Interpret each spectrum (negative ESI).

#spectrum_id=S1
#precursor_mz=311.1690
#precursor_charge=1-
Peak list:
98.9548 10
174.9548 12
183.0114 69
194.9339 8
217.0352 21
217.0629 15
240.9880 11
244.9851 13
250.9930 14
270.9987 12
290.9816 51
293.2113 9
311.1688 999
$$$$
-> C17H27O3S-; most likely C17H28O3S as [M-H]-. No structure assigned. Elutes at 5.8 min.

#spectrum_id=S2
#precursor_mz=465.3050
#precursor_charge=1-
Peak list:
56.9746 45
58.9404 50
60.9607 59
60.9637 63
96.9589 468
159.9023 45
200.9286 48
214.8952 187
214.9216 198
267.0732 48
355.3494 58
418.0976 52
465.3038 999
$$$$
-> Ion formula probably C27H45O4S-. Elutes at 6.0 min.

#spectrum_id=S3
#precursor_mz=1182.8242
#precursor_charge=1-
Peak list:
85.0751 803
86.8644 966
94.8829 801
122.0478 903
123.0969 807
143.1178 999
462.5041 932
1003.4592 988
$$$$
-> Ion formula probably C62H108N11O11-. This ion alone may not settle the call. Elutes at 6.0 min.

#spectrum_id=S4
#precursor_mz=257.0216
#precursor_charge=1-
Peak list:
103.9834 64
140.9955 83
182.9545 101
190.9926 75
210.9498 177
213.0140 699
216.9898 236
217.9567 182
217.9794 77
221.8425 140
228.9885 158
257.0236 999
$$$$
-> Reads as nickel adduct ion (NiC6H16N2O3Cl-). A better scan would help confirm this. Elutes at 6.1 min.

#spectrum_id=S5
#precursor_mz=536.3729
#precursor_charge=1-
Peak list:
55.9107 49
60.9072 90
78.9579 72
109.0315 39
179.2264 47
190.7810 46
204.8863 44
215.0975 89
215.1233 255
224.0698 74 <C7H15NO5P->
302.2376 47
311.2955 999 <C20H39O2->
373.1759 41
536.3710 56 <C27H55NO7P- (precursor)>
$$$$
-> Ion formula probably C27H55NO7P-. This ion alone may not settle the call. Elutes at 6.2 min.

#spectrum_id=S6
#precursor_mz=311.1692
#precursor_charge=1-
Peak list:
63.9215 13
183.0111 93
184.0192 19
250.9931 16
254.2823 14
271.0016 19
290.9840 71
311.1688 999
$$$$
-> Ion formula C17H27O3S-; adduct and structure open. Elutes at 6.2 min.

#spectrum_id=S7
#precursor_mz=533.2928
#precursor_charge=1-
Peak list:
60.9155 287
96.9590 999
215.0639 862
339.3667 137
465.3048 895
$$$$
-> Ion formula probably C28H46NaO6S-. This ion alone may not settle the call. Elutes at 6.2 min.

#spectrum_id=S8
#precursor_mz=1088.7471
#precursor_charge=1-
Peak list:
101.0705 463
142.1477 428
155.0817 999 <C5H9N5O-•>
186.1248 537 <C8H16N3O2->
197.1289 809 <C8H15N5O-•>
197.1631 365
508.3534 551
819.3411 386
893.6137 449
$$$$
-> Ion formula probably C55H98N11O11-. Elutes at 6.3 min.
Candidates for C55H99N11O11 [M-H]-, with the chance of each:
  0.17 CCC1NC(=O)CN(C)C(=O)C(C(C)C)N(C)C(=O)C(CC(C)C)N(C)C(=O)C(CC(C)C)N(C)C(=O)C(C)NC(=O)C(C)NC(=O)C(CC(C)C)N(C)C(=O)C(C(C)C)NC(=O)C(CC(C)C)N(C)C(=O)CN(C)C1=O
  0.83 something else

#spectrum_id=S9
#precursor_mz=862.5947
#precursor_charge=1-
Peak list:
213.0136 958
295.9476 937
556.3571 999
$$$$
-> Ion formula probably C49H85NO9P-. A better scan would help confirm this. Elutes at 6.3 min.

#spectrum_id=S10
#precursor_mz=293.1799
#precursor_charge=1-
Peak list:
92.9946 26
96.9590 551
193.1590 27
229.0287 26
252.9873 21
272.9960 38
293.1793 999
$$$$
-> C14H29O4S-; most likely C14H30O4S as [M-H]-. No structure assigned. Elutes at 6.3 min.

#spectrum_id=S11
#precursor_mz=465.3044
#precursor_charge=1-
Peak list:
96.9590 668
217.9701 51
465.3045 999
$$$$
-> Ion formula C27H45O4S-; adduct and structure open. Elutes at 6.3 min.

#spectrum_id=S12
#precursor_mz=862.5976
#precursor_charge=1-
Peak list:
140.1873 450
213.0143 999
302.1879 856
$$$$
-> Ion formula probably C49H85NO9P-. The spectrum may be mixed. Elutes at 6.4 min.

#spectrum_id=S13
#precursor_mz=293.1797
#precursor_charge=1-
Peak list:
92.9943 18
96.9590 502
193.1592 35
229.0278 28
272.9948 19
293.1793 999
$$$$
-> C14H29O4S-; most likely C14H30O4S as [M-H]-. No structure assigned. Elutes at 6.5 min.

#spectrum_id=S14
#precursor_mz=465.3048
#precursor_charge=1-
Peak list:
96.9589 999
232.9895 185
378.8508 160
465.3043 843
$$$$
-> Ion formula C27H45O4S-; adduct and structure open. Elutes at 6.5 min.

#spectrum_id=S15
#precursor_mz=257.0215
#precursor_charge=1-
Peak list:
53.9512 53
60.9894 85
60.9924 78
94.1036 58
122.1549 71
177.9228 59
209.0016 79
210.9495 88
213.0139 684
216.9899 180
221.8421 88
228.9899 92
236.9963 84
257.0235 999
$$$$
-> Reads as nickel adduct ion (NiC6H16N2O3Cl-). A better scan would help confirm this. Elutes at 6.5 min.

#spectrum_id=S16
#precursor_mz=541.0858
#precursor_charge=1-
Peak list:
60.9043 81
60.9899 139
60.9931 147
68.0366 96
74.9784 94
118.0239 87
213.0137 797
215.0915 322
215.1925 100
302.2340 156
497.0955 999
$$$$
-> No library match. Ranked ion formulas (unconfirmed): C30H16F3N2O3S- (67% of fragment height). Elutes at 6.5 min.

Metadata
Organism: Mus musculus
Mass spectrometer: Thermo Q Exactive HF-X Orbitrap
Study design: Mice carrying the p53 K316P mutation, which shifts p53 toward the cytoplasm, show higher liver lipid levels. Liver lipidomics compared four wild type and four K316P mutant mice to probe the mechanism.
Genotype: wild type
Material: liver
Method: reversed phase C18 lipidomics, positive/negative switching
Extract: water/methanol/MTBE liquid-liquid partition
Strain: C57BL/6J
Title: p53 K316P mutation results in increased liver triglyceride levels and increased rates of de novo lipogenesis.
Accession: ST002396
